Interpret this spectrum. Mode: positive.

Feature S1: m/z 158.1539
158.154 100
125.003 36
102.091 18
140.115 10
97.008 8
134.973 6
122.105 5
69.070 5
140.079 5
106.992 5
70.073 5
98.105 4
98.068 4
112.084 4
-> Tentative composition C9H20NO+. Elutes at 2146 s.

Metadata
Listed for the study as a whole: Synechococcus, environmental samples
Instrument: Q Exactive HF
Preparation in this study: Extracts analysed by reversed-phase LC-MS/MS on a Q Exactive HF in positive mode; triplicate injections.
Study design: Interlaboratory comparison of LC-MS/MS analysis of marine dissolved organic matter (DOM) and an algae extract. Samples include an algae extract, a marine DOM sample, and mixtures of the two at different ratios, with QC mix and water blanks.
Method: positive mode LC-MS/MS, Q Exactive HF
Data set: DOM Interlab-LCMS 2021 - Lab24
Accession: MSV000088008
